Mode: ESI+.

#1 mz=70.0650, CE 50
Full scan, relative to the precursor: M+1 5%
add_peak(70.0651, 1000) precursor
add_peak(43.0542, 10) C3H7+ loss of HCN
add_peak(68.0495, 7)
add_peak(41.0385, 6) C3H5+ loss of CH3N
-> Composition C4H8N+; not identified further. It comes off at 7.1 min.

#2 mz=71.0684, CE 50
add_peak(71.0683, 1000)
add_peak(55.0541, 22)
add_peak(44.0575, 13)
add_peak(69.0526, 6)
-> Composition C4H8N+; not identified further. The selected precursor is its M+1 isotope peak. It comes off at 7.1 min.

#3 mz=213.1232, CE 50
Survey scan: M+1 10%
add_peak(70.0650, 1000) C4H8N+
add_peak(116.0705, 105) C5H10NO2+ loss of C5H7NO
add_peak(213.1232, 62) precursor
-> Tentatively Pro-Pro, O=C(O)C1CCCN1C(=O)C1CCCN1 or a related isomer (C10H16N2O3, [M+H]+). It comes off at 7.2 min.
Ranked candidates for C10H16N2O3 [M+H]+: 0.60 Pro-Pro, O=C(O)C1CCCN1C(=O)C1CCCN1; 0.40 other

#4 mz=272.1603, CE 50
add_peak(84.0807, 1000) C5H10N+
add_peak(110.0963, 565) C7H12N+
add_peak(58.0650, 456) C3H8N+
add_peak(70.0650, 264) C4H8N+
add_peak(173.1283, 183) C8H17N2O2+ loss of C4H5NO2
add_peak(255.1703, 143)
add_peak(127.1229, 91) C7H15N2+
add_peak(72.0807, 89) C4H10N+
add_peak(82.0649, 83) C5H8N+
add_peak(130.0864, 59) C6H12NO2+
add_peak(56.0495, 51) C3H6N+
add_peak(98.0962, 50) C6H12N+
add_peak(155.1177, 45) C8H15N2O+
add_peak(127.0864, 41) C6H11N2O+
-> Ion C12H22N3O4+, likely [M+H]+ of C12H21N3O4; structure open. A better scan would help confirm this. The spectrum may be mixed. It comes off at 7.2 min.
Ranked candidates for C12H21N3O4 [M+H]+: 0.33 Pro-Val-Gly, CC(C)C(NC(=O)C1CCCN1)C(=O)NCC(=O)O; 0.67 other

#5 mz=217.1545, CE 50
add_peak(84.0807, 1000) C5H10N+
add_peak(72.0807, 798) C4H10N+
add_peak(129.1018, 131) C6H13N2O+ loss of C4H8O2
add_peak(70.0649, 119) C4H8N+
add_peak(55.0544, 94) C4H7+
add_peak(130.0868, 79) C6H12NO2+ loss of C4H9NO
add_peak(85.0647, 57) C5H9O+
add_peak(71.0684, 42)
add_peak(56.0496, 29)
add_peak(67.0544, 28)
-> Ion C10H21N2O3+, likely [M+H]+ of C10H20N2O3; structure open. The spectrum may be mixed. It comes off at 7.2 min.
Ranked candidates for C10H20N2O3 [M+H]+: 0.12 Valylvaline, CC(C)C(N)C(=O)NC(C(=O)O)C(C)C; 0.88 other

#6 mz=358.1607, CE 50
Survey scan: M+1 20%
add_peak(70.0650, 1000) C4H8N+
add_peak(86.0963, 662) C5H12N+
add_peak(84.0443, 371) C4H6NO+
add_peak(183.1490, 82) C10H19N2O+
add_peak(209.0556, 82) C9H9N2O4+
add_peak(132.1015, 64) C6H14NO2+
add_peak(181.0606, 63) C8H9N2O3+
add_peak(201.1236, 55) C9H17N2O3+
add_peak(199.1080, 51) C9H15N2O3+
add_peak(70.0288, 39)
add_peak(116.0706, 38)
add_peak(247.1292, 36)
add_peak(84.0810, 34)
add_peak(227.0669, 31)
-> Ion C15H24N3O7+, likely [M+H]+ of C15H23N3O7; structure open. It comes off at 7.2 min.
Ranked candidates for C15H23N3O7 [M+H]+: 0.14 CCC(C)C(NC(=O)C(CC(=O)O)NC(=O)C1CCC(=O)N1)C(=O)O (in silico); 0.86 other

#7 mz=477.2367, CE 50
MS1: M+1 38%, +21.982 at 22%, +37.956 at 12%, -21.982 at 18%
add_peak(70.0651, 1000) C4H8N+
add_peak(69.0334, 431) C4H5O+
add_peak(74.0599, 312) C3H8NO+
add_peak(229.1539, 279) C11H21N2O3+
add_peak(151.0627, 214) C8H9NO2+•
add_peak(157.0975, 151) C7H13N2O2+
add_peak(56.0496, 149) C3H6N+
add_peak(96.0808, 99) C6H10N+
add_peak(150.0554, 84) C8H8NO2+
add_peak(214.0526, 75) C9H12NO3S+
add_peak(477.2418, 66) precursor
add_peak(124.0400, 55) C6H6NO2+
add_peak(133.8482, 51)
add_peak(458.6929, 50)
-> Ion C20H37N4O7S+, likely [M+H]+ of C20H36N4O7S; structure open. A better scan would help confirm this. It comes off at 7.2 min.

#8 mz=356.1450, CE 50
add_peak(70.0650, 1000) C4H8N+
add_peak(84.0442, 504) C4H6NO+
add_peak(181.0969, 253) C9H13N2O2+
add_peak(84.0806, 148) C5H10N+
add_peak(209.0920, 96) C10H13N2O3+
add_peak(102.0552, 71) C4H8NO2+
add_peak(130.0497, 60) C5H8NO3+
add_peak(221.8463, 60)
add_peak(99.0915, 51) C5H11N2+
add_peak(148.1714, 51)
add_peak(69.9139, 50)
add_peak(235.0444, 49)
add_peak(277.0043, 48)
-> Ion C15H22N3O7+, likely [M+H]+ of C15H21N3O7; structure open. Class: Polypeptides. It comes off at 7.2 min.
Ranked candidates: 0.18 O=C(O)CCC(NC(=O)C1CCCN1C(=O)C1CCC(=O)N1)C(=O)O as [M+H]+ (in silico); 0.04 Glu-Pro-Glu, NC(CCC(=O)O)C(=O)N1CCCC1C(=O)NC(CCC(=O)O)C(=O)O as [M+H-H2O]+; 0.78 other

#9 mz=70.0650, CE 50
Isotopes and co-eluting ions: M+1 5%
add_peak(70.0650, 1000) precursor
add_peak(68.0492, 9)
add_peak(43.0541, 9) C3H7+ loss of HCN
add_peak(41.0385, 5) C3H5+ loss of CH3N
-> Composition C4H8N+; not identified further. It comes off at 7.2 min.

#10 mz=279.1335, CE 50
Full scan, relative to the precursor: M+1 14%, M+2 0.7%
add_peak(70.0650, 1000) C4H8N+
add_peak(71.0683, 348)
-> Ion C14H19N2O4+, likely [M+H]+ of C14H18N2O4; structure open. It comes off at 7.2 min.
Ranked candidates for C14H18N2O4 [M+H]+: 0.45 prolyltyrosine, O=C(O)C(Cc1ccc(O)cc1)NC(=O)C1CCCN1; 0.55 other

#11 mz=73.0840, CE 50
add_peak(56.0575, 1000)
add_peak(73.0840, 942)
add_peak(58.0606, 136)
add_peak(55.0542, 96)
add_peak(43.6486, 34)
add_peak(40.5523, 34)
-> Composition C4H10N+; not identified further. The selected precursor is its M+1 isotope peak. It comes off at 7.2 min.

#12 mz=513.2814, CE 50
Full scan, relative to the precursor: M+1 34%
add_peak(110.0712, 1000) C5H8N3+
add_peak(70.0651, 735) C4H8N+
add_peak(166.0609, 328) C7H8N3O2+
add_peak(251.1504, 208) C12H19N4O2+
add_peak(263.1393, 200) C14H19N2O3+
add_peak(234.1235, 155) C12H16N3O2+
add_peak(86.0963, 149) C5H12N+
add_peak(178.1336, 115) C10H16N3+
add_peak(223.1551, 82) C11H19N4O+
add_peak(95.0605, 76) C5H7N2+
add_peak(83.0603, 66) C4H7N2+
add_peak(93.0449, 47) C5H5N2+
add_peak(364.1796, 38)
add_peak(81.0448, 35)
-> Tentatively Angiotensin I/II (5-8), CCC(C)C(N)C(=O)NC(Cc1cnc[nH]1)C(=O)N1CCCC1C(=O)NC(Cc1ccccc1)C(=O)O or a related isomer (C26H36N6O5, [M+H]+). Class: Polypeptides. It comes off at 7.2 min.
Ranked candidates for C26H36N6O5 [M+H]+: 0.55 Angiotensin I/II (5-8), CCC(C)C(N)C(=O)NC(Cc1cnc[nH]1)C(=O)N1CCCC1C(=O)NC(Cc1ccccc1)C(=O)O; 0.05 CC(C)CC(N)C(=O)NC(Cc1cnc[nH]1)C(=O)N1CCCC1C(=O)NC(Cc1ccccc1)C(=O)O (in silico); 0.40 other

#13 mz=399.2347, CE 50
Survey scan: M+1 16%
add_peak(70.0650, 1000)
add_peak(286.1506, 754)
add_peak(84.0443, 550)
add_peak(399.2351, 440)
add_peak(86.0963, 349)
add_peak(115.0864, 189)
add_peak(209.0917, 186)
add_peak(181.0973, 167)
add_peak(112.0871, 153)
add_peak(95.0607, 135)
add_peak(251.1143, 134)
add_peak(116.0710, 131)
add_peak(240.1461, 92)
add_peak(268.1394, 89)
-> Probably not a sample metabolite as such: magnesium adduct ion, MgC18H35N2O6+. It comes off at 7.2 min.

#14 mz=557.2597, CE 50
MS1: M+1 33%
add_peak(70.0650, 1000) C4H8N+
add_peak(279.1337, 138) C14H19N2O4+
add_peak(93.9344, 105)
add_peak(520.5981, 88)
add_peak(74.9436, 71)
-> Best ion formula, uncertain: C28H37N4O8+. A better scan would help confirm this. It comes off at 7.2 min.
Ranked candidates for C14H18N2O4 [2M+H]+: 0.30 prolyltyrosine, O=C(O)C(Cc1ccc(O)cc1)NC(=O)C1CCCN1; 0.03 tyrosyl-proline, NC(Cc1ccc(O)cc1)C(=O)N1CCCC1C(=O)O; 0.67 other

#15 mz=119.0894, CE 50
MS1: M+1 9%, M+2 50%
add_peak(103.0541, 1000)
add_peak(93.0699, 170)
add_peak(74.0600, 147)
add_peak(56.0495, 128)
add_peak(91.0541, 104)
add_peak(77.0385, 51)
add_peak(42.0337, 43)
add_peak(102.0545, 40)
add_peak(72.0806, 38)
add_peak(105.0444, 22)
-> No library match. Formula: undetermined. It comes off at 7.2 min.

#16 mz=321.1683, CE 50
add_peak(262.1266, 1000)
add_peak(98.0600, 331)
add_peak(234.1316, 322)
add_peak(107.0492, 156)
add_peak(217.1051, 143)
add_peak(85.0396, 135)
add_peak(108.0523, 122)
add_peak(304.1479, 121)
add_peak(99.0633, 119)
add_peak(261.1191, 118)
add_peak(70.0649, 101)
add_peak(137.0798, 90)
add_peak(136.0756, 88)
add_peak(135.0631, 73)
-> Probably not a sample metabolite as such: magnesium adduct ion, MgC12H29N2O4S+. The spectrum may be mixed. It comes off at 7.2 min.

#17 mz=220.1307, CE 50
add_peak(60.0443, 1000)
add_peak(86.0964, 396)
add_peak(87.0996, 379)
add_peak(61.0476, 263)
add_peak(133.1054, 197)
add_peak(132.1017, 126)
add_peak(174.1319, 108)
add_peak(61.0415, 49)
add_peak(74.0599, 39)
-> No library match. Formula: undetermined. By mass alone: 132.1017 C6H14NO2+, 86.0964 C5H12N+, 60.0443 C2H6NO+. The spectrum may be mixed. It comes off at 7.3 min.

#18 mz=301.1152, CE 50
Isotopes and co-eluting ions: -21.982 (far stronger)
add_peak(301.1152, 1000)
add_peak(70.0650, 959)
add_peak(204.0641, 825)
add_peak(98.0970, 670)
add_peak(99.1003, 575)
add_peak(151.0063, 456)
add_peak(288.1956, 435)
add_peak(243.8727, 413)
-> Best ion formula, uncertain: C14H18N2NaO4+. A better scan would help confirm this. It comes off at 7.3 min.

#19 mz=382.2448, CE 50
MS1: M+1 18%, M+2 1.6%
add_peak(110.0712, 1000) C5H8N3+
add_peak(251.1502, 159) C12H19N4O2+
add_peak(269.1606, 129) C12H21N4O3+
add_peak(166.0609, 120) C7H8N3O2+
add_peak(178.1338, 117) C10H16N3+
add_peak(86.0963, 97) C5H12N+
add_peak(223.1553, 94) C11H19N4O+
add_peak(234.1237, 90) C12H16N3O2+
add_peak(83.0603, 58) C4H7N2+
add_peak(93.0446, 42) C5H5N2+
add_peak(156.0766, 39)
add_peak(95.0603, 36)
add_peak(173.1282, 34)
add_peak(138.0658, 27)
-> Tentatively CCC(C)C(N)C(=O)NC(Cc1cnc[nH]1)C(=O)NC(CC(C)C)C(=O)O or a related isomer (C18H31N5O4, [M+H]+). It comes off at 7.3 min.
Ranked candidates for C18H31N5O4 [M+H]+: 0.15 CC(C)CC(N)C(=O)NC(Cc1cnc[nH]1)C(=O)NC(CC(C)C)C(=O)O; 0.09 CCC(C)C(NC(=O)C(Cc1cnc[nH]1)NC(=O)C(N)CC(C)C)C(=O)O; 0.05 CCC(C)C(N)C(=O)NC(Cc1cnc[nH]1)C(=O)NC(CC(C)C)C(=O)O; 0.04 CCC(C)C(N)C(=O)NC(Cc1cnc[nH]1)C(=O)NC(C(=O)O)C(C)CC; 0.67 other

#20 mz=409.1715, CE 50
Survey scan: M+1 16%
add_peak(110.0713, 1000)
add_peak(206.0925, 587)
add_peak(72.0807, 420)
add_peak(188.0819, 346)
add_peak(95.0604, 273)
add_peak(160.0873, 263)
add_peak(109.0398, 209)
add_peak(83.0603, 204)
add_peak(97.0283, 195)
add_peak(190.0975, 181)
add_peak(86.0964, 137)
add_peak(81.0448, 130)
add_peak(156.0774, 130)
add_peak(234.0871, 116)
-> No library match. Candidate ion formulas, none certain: C18H25N4O7+ (83% of fragment height). If right, neutral C18H24N4O7, [M+H]+. If C18H25N4O7+: main product ions: 234.0871 C11H12N3O3+, 206.0925 C10H12N3O2+, 190.0975 C10H12N3O+, 188.0819 C10H10N3O+, 160.0873 C9H10N3+, 156.0774 C6H10N3O2+, 110.0713 C5H8N3+, 109.0398 C5H5N2O+, 97.0283 C5H5O2+, 95.0604 C5H7N2+, 86.0964 C5H12N+, 83.0603 C4H7N2+, 81.0448 C4H5N2+, 72.0807 C4H10N+. Precursor loses C8H13NO5 to 206.0925. It comes off at 7.3 min.

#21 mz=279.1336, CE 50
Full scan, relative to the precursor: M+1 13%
add_peak(70.0651, 1000) C4H8N+
-> Ion C14H19N2O4+, likely [M+H]+ of C14H18N2O4; structure open. A better scan would help confirm this. It comes off at 7.3 min.
Ranked candidates for C14H18N2O4 [M+H]+: 0.41 prolyltyrosine, O=C(O)C(Cc1ccc(O)cc1)NC(=O)C1CCCN1; 0.59 other

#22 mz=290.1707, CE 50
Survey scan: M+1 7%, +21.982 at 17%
add_peak(72.0807, 1000) C4H10N+
add_peak(173.1285, 969) C8H17N2O2+
add_peak(74.0599, 720) C3H8NO+
add_peak(86.0964, 325) C5H12N+
add_peak(101.0708, 305) C4H9N2O+
add_peak(56.0494, 251) C3H6N+
add_peak(128.1069, 230) C7H14NO+
add_peak(58.0651, 112) C3H8N+
add_peak(55.0543, 112) C4H7+
add_peak(110.0972, 102) C7H12N+
add_peak(84.0444, 91) C4H6NO+
add_peak(129.1027, 84) C6H13N2O+
add_peak(131.0810, 55) C5H11N2O2+
add_peak(86.0598, 54) C4H8NO+
-> Tentatively Thr-Val-Ala, CC(NC(=O)C(NC(=O)C(N)C(C)O)C(C)C)C(=O)O or a related isomer (C12H23N3O5, [M+H]+). It comes off at 7.3 min.
Ranked candidates for C12H23N3O5 [M+H]+: 0.61 Thr-Val-Ala, CC(NC(=O)C(NC(=O)C(N)C(C)O)C(C)C)C(=O)O; 0.39 other

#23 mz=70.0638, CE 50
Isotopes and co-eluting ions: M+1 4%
add_peak(70.0651, 1000) precursor
add_peak(43.0542, 9) C3H7+ loss of HCN
add_peak(68.0494, 7)
add_peak(41.0385, 6) C3H5+ loss of CH3N
-> Best ion formula, uncertain: C4H8N+. It comes off at 7.3 min.

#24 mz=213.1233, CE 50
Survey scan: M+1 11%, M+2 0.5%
add_peak(70.0651, 1000) C4H8N+
add_peak(116.0706, 112) C5H10NO2+ loss of C5H7NO
add_peak(213.1234, 50) precursor
-> Tentatively Pro-Pro, O=C(O)C1CCCN1C(=O)C1CCCN1 or a related isomer (C10H16N2O3, [M+H]+). It comes off at 7.3 min.
Ranked candidates for C10H16N2O3 [M+H]+: 0.60 Pro-Pro, O=C(O)C1CCCN1C(=O)C1CCCN1; 0.40 other

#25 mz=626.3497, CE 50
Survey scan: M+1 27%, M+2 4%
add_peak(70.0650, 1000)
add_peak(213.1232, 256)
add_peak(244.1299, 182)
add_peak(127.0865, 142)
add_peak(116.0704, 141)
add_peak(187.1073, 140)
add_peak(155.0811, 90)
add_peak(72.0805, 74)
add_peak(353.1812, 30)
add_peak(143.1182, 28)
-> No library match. Candidate ion formulas, none certain: C28H48N7O9+ (94% of fragment height). By mass alone: 155.0811 C7H11N2O2+, 127.0865 C6H11N2O+, 116.0704 C5H10NO2+, 72.0805 C4H10N+, 70.0650 C4H8N+. It comes off at 7.3 min.

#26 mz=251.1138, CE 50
add_peak(110.0712, 1000) C5H8N3+
add_peak(251.1142, 339) precursor
add_peak(74.0600, 126) C3H8NO+
add_peak(82.0525, 113)
add_peak(86.0600, 110) C4H8NO+
add_peak(178.1335, 80)
add_peak(86.0964, 74) C5H12N+
add_peak(166.0615, 71) C7H8N3O2+ loss of C4H7NO
add_peak(83.0601, 59) C4H7N2+
add_peak(178.0977, 58) C9H12N3O+ loss of C2H3NO2
add_peak(95.0605, 45) C5H7N2+
add_peak(160.0869, 44) C9H10N3+ loss of C2H5NO3
add_peak(93.0445, 44) C5H5N2+
add_peak(56.0495, 44) C3H6N+
-> Ion C11H15N4O3+, likely [M+H]+ of C11H14N4O3; structure open. The spectrum may be mixed. It comes off at 7.3 min.

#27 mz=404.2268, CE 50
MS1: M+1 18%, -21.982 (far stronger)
add_peak(291.1425, 1000) C12H20N4NaO3+
add_peak(178.0586, 689) C6H9N3NaO2+
add_peak(404.2278, 397) precursor
add_peak(273.1322, 344) C12H18N4NaO2+
add_peak(188.0427, 262) C7H7N3NaO2+
add_peak(154.0843, 161) C6H13NNaO2+
add_peak(256.1060, 95) C12H15N3NaO2+
add_peak(160.0488, 67) C6H7N3NaO+
add_peak(278.2563, 53)
add_peak(204.0634, 52) C9H11NNaO3+
add_peak(84.0805, 47) C5H10N+
add_peak(54.0188, 41)
-> Tentatively CCC(C)C(NC(=O)C(Cc1cnc[nH]1)NC(=O)C(N)CC(C)C)C(=O)O or a related isomer (C18H31N5O4, [M+Na]+). Class: Polypeptides. It comes off at 7.3 min.

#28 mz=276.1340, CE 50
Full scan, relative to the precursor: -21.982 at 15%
add_peak(188.0704, 1000) C11H10NO2+ loss of C3H8N2O
add_peak(84.0807, 688) C5H10N+
add_peak(146.0601, 565) C9H8NO+
add_peak(85.0842, 288)
add_peak(118.0654, 193) C8H8N+
add_peak(205.0974, 162) C11H13N2O2+ loss of C3H5NO
add_peak(159.0918, 101) C10H11N2+
add_peak(144.0811, 101) C10H10N+
add_peak(130.0649, 100) C9H8N+
add_peak(120.0807, 98) C8H10N+
add_peak(132.0802, 81) C9H10N+
add_peak(164.9451, 76)
add_peak(50.9862, 68)
-> Tentatively Alanyl-tryptophan, CC(N)C(=O)NC(Cc1c[nH]c2ccccc12)C(=O)O or a related isomer (C14H17N3O3, [M+H]+). Class: Carboxylic acids and derivatives. It comes off at 7.3 min.
Ranked candidates for C14H17N3O3 [M+H]+: 0.52 Alanyl-tryptophan, CC(N)C(=O)NC(Cc1c[nH]c2ccccc12)C(=O)O; 0.03 CNCC(=O)NC(Cc1c[nH]c2ccccc12)C(=O)O; 0.45 other

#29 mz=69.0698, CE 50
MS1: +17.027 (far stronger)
add_peak(41.0385, 1000) C3H5+ loss of C2H4
add_peak(69.0699, 143) precursor
add_peak(45.7542, 56)
add_peak(44.7121, 47)
add_peak(52.8825, 43)
-> Composition C5H9+; not identified further. A better scan would help confirm this. It comes off at 7.3 min.

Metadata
MS platform: Thermo Orbitrap Exploris 240
Run type: pooled QC
Run details: material: Bacterial cells
Project: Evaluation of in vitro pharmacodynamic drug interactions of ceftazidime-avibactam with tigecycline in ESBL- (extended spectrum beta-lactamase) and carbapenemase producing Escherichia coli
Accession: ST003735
